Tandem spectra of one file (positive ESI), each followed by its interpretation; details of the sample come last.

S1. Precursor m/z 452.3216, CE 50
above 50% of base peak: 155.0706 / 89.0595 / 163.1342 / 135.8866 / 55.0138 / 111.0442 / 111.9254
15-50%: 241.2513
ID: Tentatively Bis[2-(2-butoxyethoxy)ethyl] hexandioate, CCCCOCCOCCOC(=O)CCCCC(=O)OCCOCCOCCCC (C22H42O8, [M+NH4]+). Elutes at 1.4 min.

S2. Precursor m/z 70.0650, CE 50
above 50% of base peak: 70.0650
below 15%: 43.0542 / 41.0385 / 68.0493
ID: Ion formula C4H8N+; adduct and structure open. (p = 0.99). Elutes at 1.4 min.
Fragment ions: 70.0650: C4H8N+ precursor; 43.0542: C3H7+ (HCN lost); 41.0385: C3H5+ (CH3N lost)

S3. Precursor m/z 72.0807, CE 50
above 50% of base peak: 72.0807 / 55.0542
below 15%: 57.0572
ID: Ion formula C4H10N+; adduct and structure open. (p = 1.00). Elutes at 1.4 min.
Fragment ions: 72.0807: C4H10N+ precursor; 55.0542: C4H7+ (NH3 lost)

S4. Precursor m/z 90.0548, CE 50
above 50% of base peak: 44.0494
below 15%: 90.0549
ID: Likely formula C3H7NO2 ([M+H]+, ion C3H8NO2+). A better scan would help confirm this. (p = 0.71). Elutes at 1.4 min.
Fragment ions: 90.0549: C3H8NO2+ precursor; 44.0494: C2H6N+ (CH2O2 lost)
Possible structures for C3H7NO2 [M+H]+ (probability): Alanine, CC(N)C(=O)O, p=0.31; Sarcosine, CNCC(=O)O, p=0.04; beta-Alanine, NCCC(=O)O, p=0.03; something else, p=0.62

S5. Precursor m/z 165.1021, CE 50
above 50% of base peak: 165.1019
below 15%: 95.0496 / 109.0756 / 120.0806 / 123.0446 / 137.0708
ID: Likely formula C9H12N2O ([M+H]+, ion C9H13N2O+). (p = 0.85). Elutes at 1.4 min.
Fragment ions: 165.1019: C9H13N2O+ precursor; 137.0708: C7H9N2O+ (C2H4 lost); 120.0806: C8H10N+ (CH3NO lost); 109.0756: C6H9N2+ (C3H4O lost); 95.0496: C6H7O+ (C3H6N2 lost)
Possible structures for C9H12N2O [M+H]+ (probability): NC(=O)C(N)Cc1ccccc1, p=0.14; 3-amino-5,6,7,8-tetrahydro-1H-quinolin-2-one, Nc1cc2c([nH]c1=O)CCCC2, p=0.07; something else, p=0.79

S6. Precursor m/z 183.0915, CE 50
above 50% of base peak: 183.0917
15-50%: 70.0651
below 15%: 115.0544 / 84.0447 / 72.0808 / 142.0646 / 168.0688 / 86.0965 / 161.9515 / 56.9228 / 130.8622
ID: Ion formula C12H11N2+; adduct and structure open. Elutes at 1.4 min.

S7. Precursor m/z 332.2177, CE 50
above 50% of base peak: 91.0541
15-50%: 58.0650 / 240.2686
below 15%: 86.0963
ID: Ion formula probably C15H30N3O5+. Another ion of the same compound would help confirm this. (p = 0.54) The spectrum may be mixed. Elutes at 1.4 min.
Fragment ions: 91.0541: C7H7+; 58.0650: C3H8N+

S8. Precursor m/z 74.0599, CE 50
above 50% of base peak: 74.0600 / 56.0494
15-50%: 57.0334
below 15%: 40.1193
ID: Likely formula C3H7NO ([M+H]+, ion C3H8NO+). (p = 0.89). Elutes at 1.4 min.
Fragment ions: 74.0600: C3H8NO+ precursor; 57.0334: C3H5O+ (NH3 lost); 56.0494: C3H6N+ (H2O lost)
Possible structures for C3H7NO [M+H]+ (probability): Aminoacetone, CC(=O)CN, p=0.39; Propanamide, CCC(N)=O, p=0.09; 2-aminoprop-2-en-1-ol, C=C(N)CO, p=0.03; something else, p=0.49

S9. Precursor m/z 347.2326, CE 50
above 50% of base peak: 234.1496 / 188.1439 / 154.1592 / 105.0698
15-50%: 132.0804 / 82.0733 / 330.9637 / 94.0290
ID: Likely formula C20H30N2O3 ([M+H]+, ion C20H31N2O3+). Class: Carboxylic acids and derivatives. (p = 0.84). Elutes at 1.4 min.
Fragment ions: 234.1496: C14H20NO2+; 188.1439: C13H18N+; 154.1592: C10H20N+; 132.0804: C9H10N+; 105.0698: C8H9+; 94.0290: C5H4NO+

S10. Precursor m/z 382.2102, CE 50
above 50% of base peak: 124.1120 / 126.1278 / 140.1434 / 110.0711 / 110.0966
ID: [M+K]+ of C17H33N3O4; a weak lead is Leu-Ile-Val, CCC(C)C(NC(=O)C(N)CC(C)C)C(=O)NC(C(=O)O)C(C)C or something close to it. Another ion of the same compound would help confirm this. (p = 0.51). Elutes at 1.4 min.
Fragment ions: 140.1434: C9H18N+; 126.1278: C8H16N+; 124.1120: C8H14N+; 110.0966: C7H12N+; 110.0711: C5H8N3+

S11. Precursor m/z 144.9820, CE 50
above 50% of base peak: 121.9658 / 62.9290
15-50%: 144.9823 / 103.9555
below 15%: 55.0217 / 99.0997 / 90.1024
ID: Likely inorganic or metal-containing ion. (p = 0.80). Elutes at 1.4 min.

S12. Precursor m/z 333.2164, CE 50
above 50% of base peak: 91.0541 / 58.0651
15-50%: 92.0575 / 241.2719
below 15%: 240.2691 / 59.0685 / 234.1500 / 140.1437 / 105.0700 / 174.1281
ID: Ion formula probably C19H29N2O3+. (p = 0.76) The spectrum may be mixed. Elutes at 1.4 min.
Fragment ions: 140.1437: C9H18N+; 105.0700: C8H9+; 91.0541: C7H7+; 58.0651: C3H8N+

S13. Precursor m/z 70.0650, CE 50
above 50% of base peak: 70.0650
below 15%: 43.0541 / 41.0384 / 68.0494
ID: Ion formula C4H8N+; adduct and structure open. May be an in-source fragment. (p = 0.99). Elutes at 1.5 min.
Fragment ions: 70.0650: C4H8N+ precursor; 43.0541: C3H7+ (HCN lost); 41.0384: C3H5+ (CH3N lost)

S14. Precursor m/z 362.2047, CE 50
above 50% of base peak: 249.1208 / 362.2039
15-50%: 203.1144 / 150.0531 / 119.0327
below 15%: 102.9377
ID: Ion formula probably C17H29N3NaO4+. (p = 0.79). Elutes at 1.5 min.
Fragment ions: 362.2039: C17H29N3NaO4+ precursor; 249.1208: C11H18N2NaO3+; 203.1144: C10H16N2NaO+; 150.0531: C6H9NNaO2+

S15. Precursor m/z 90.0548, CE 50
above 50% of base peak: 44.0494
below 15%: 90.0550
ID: Ion formula C3H8NO2+; adduct and structure open. A better scan would help confirm this. (p = 0.98). Elutes at 1.5 min.
Fragment ions: 90.0550: C3H8NO2+ precursor; 44.0494: C2H6N+ (CH2O2 lost)
Possible structures for C3H7NO2 [M+H]+ (probability): Alanine, CC(N)C(=O)O, p=0.31; something else, p=0.69

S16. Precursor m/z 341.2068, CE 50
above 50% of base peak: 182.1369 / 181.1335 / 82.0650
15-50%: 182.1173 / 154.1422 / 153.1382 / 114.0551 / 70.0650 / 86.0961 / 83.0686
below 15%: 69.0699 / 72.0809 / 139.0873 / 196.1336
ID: Ion formula probably C17H29N2O5+. Another ion of the same compound would help confirm this. (p = 0.81) The spectrum may be mixed. Elutes at 1.5 min.
Fragment ions: 196.1336: C11H18NO2+; 182.1173: C10H16NO2+; 181.1335: C10H17N2O+; 153.1382: C9H17N2+; 139.0873: C7H11N2O+; 114.0551: C5H8NO2+; 86.0961: C5H12N+; 82.0650: C5H8N+; 72.0809: C4H10N+; 70.0650: C4H8N+; 69.0699: C5H9+

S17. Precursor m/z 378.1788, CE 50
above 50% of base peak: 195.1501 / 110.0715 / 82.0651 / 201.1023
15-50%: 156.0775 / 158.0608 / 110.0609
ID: Likely formula C17H29N3O4 ([M+K]+, ion C17H29KN3O4+). Another ion of the same compound would help confirm this. (p = 0.71). Elutes at 1.5 min.
Fragment ions: 201.1023: C12H13N2O+; 195.1501: C11H24K+; 158.0608: C10H8NO+; 110.0715: C5H8N3+; 110.0609: C6H8NO+; 82.0651: C5H8N+

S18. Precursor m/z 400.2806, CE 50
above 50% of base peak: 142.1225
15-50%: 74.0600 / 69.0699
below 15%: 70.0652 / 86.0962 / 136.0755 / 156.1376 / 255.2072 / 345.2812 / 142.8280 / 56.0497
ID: Candidate ion formulas, none certain: C20H38N3O5+ (83% of fragment height). Top candidate: [M+H]+ of C20H37N3O5. Assuming C20H38N3O5+: fragment formulas: 255.2072 C14H27N2O2+, 156.1376 C9H18NO+, 142.1225 C8H16NO+, 136.0755 C8H10NO+, 86.0962 C5H12N+, 74.0600 C3H8NO+, 70.0652 C4H8N+, 69.0699 C5H9+, 56.0497 C3H6N+. Elutes at 1.5 min.

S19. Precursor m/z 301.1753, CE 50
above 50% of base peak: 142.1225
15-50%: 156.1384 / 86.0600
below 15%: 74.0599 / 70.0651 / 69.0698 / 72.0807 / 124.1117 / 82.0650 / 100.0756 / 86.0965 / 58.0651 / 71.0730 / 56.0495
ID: Ion formula probably C14H25N2O5+. Class: Carboxylic acids and derivatives. (p = 0.82) The spectrum may be mixed. Elutes at 1.5 min.
Fragment ions: 156.1384: C9H18NO+; 142.1225: C8H16NO+; 124.1117: C8H14N+; 100.0756: C5H10NO+; 86.0965: C5H12N+; 86.0600: C4H8NO+; 82.0650: C5H8N+; 74.0599: C3H8NO+; 72.0807: C4H10N+; 70.0651: C4H8N+; 69.0698: C5H9+; 58.0651: C3H8N+; 56.0495: C3H6N+

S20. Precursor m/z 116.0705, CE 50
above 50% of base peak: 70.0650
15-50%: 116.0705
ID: Best structure, with high confidence: Proline, O=C(O)C1CCCN1 (C5H9NO2, [M+H]+). Class: Carboxylic acids and derivatives. A better scan would help confirm this. (p = 0.90). Elutes at 1.5 min.
Fragment ions: 116.0705: C5H10NO2+ precursor; 70.0650: C4H8N+ pyrrolinium (proline/pyrrolidine immonium)
Possible structures for C5H9NO2 [M+H]+ (probability): Proline, O=C(O)C1CCCN1, p=0.90; something else, p=0.10

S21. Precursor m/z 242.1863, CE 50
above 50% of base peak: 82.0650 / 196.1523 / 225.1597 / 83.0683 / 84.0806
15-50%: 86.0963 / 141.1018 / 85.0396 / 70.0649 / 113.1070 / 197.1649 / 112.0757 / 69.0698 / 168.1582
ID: Ion formula probably C12H24N3O2+. (p = 0.54). Elutes at 1.5 min.
Fragment ions: 225.1597: C12H21N2O2+ (NH3 lost); 197.1649: C11H21N2O+ (CH3NO lost); 141.1018: C7H13N2O+; 113.1070: C6H13N2+; 112.0757: C6H10NO+; 86.0963: C5H12N+; 85.0396: C3H5N2O+; 84.0806: C5H10N+; 82.0650: C5H8N+; 70.0649: C4H8N+; 69.0698: C5H9+
Possible structures for C12H23N3O2 [M+H]+ (probability): 3-(4-aminobutyl)-6-(2-methylpropyl)piperazine-2,5-dione, CC(C)CC1NC(=O)C(CCCCN)NC1=O, p=0.18; 3-(4-aminobutyl)-6-[(2S)-butan-2-yl]piperazine-2,5-dione, CCC(C)C1NC(=O)C(CCCCN)NC1=O (in silico), p=0.03; something else, p=0.79

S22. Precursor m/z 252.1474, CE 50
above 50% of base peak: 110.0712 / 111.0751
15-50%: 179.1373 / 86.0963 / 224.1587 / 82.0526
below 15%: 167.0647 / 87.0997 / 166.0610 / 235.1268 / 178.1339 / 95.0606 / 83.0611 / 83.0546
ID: By mass alone: 110.0712 C5H8N3+, 95.0606 C5H7N2+, 86.0963 C5H12N+. Often a marker: 110.0712 (histidine immonium), 86.0963 (leucine or isoleucine immonium); isomers are possible. The spectrum may be mixed. Elutes at 1.5 min.

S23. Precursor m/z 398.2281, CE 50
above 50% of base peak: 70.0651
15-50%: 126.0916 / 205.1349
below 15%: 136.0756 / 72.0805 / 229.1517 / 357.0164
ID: Ion formula probably C19H32N3O6+. (p = 0.61). Elutes at 1.5 min.
Fragment ions: 136.0756: C8H10NO+; 126.0916: C7H12NO+; 72.0805: C4H10N+; 70.0651: C4H8N+
Possible structures for C19H31N3O6 [M+H]+ (probability): CCCNC(=O)C1OC1C(=O)NC(C(=O)N1CCCC1C(=O)OC)C(C)CC, p=0.10; something else, p=0.90

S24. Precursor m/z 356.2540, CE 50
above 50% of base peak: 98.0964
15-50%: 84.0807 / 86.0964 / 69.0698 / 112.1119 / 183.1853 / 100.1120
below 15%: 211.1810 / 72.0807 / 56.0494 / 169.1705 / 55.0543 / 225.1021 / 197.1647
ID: Likely formula C18H33N3O4 ([M+H]+, ion C18H34N3O4+). (p = 0.87). Elutes at 1.5 min.
Fragment ions: 211.1810: C12H23N2O+; 197.1647: C11H21N2O+; 183.1853: C11H23N2+; 169.1705: C10H21N2+; 112.1119: C7H14N+; 100.1120: C6H14N+; 98.0964: C6H12N+; 86.0964: C5H12N+; 84.0807: C5H10N+; 72.0807: C4H10N+; 69.0698: C5H9+; 56.0494: C3H6N+; 55.0543: C4H7+

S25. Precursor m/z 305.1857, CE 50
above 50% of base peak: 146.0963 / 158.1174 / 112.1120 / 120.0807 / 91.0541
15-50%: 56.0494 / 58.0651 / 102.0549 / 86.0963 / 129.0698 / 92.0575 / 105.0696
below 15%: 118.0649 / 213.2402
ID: Ion formula probably C17H25N2O3+. Class: Carboxylic acids and derivatives. (p = 0.78). Elutes at 1.5 min.
Fragment ions: 158.1174: C8H16NO2+; 146.0963: C10H12N+; 129.0698: C10H9+; 120.0807: C8H10N+; 118.0649: C8H8N+; 112.1120: C7H14N+; 105.0696: C8H9+; 102.0549: C4H8NO2+; 91.0541: C7H7+; 86.0963: C5H12N+; 58.0651: C3H8N+; 56.0494: C3H6N+
Possible structures (probability): Ethylaminobenzylmethylcarbonyl group, CCCCC(C(=O)O)N1CCNC(Cc2ccccc2)C1=O as [M+H]+, p=0.22; CC(C)CC(NCCNC(Cc1ccccc1)C(=O)O)C(=O)O as [M+H-H2O]+ (in silico), p=0.04; something else, p=0.74

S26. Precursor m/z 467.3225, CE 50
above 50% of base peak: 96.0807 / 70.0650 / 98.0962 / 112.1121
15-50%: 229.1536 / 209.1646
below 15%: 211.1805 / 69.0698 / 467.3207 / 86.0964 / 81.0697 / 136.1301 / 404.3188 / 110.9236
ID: Candidate ion formulas, none certain: C24H43N4O5+ (81% of fragment height). Top candidate: [M+H]+ of C24H42N4O5. Assuming C24H43N4O5+: assigned ions: 229.1536 C11H21N2O3+, 211.1805 C12H23N2O+, 209.1646 C12H21N2O+, 112.1121 C7H14N+, 98.0962 C6H12N+, 96.0807 C6H10N+, 86.0964 C5H12N+, 81.0697 C6H9+, 70.0650 C4H8N+, 69.0698 C5H9+. Elutes at 1.5 min.

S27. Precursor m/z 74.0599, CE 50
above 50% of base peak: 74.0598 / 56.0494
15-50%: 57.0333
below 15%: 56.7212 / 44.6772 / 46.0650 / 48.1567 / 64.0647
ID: Likely formula C3H7NO ([M+H]+, ion C3H8NO+). (p = 0.89). Elutes at 1.5 min.
Fragment ions: 74.0598: C3H8NO+ precursor; 57.0333: C3H5O+ (NH3 lost); 56.0494: C3H6N+ (H2O lost); 46.0650: C2H8N+ (CO lost)
Possible structures for C3H7NO [M+H]+ (probability): Aminoacetone, CC(=O)CN, p=0.39; Propanamide, CCC(N)=O, p=0.09; 2-aminoprop-2-en-1-ol, C=C(N)CO, p=0.03; something else, p=0.49

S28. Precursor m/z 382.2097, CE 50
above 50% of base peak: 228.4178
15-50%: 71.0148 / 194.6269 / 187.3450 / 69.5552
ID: Ion formula C17H33KN3O4+; adduct and structure open. Another ion of the same compound would help confirm this. Some main peaks are unassigned, so the spectrum may be mixed. Elutes at 1.5 min.

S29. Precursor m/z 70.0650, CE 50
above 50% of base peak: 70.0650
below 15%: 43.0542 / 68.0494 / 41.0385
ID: Ion formula C4H8N+; adduct and structure open. (p = 0.99). Elutes at 1.5 min.
Fragment ions: 70.0650: C4H8N+ precursor; 43.0542: C3H7+ (HCN lost); 41.0385: C3H5+ (CH3N lost)

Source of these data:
Organism or sample type: Escherichia coli
MS platform: Thermo Orbitrap Exploris 240
Material: culture supernatant
Strain: clinical isolate
Treatment: untreated growth control
Time: 2 h
Data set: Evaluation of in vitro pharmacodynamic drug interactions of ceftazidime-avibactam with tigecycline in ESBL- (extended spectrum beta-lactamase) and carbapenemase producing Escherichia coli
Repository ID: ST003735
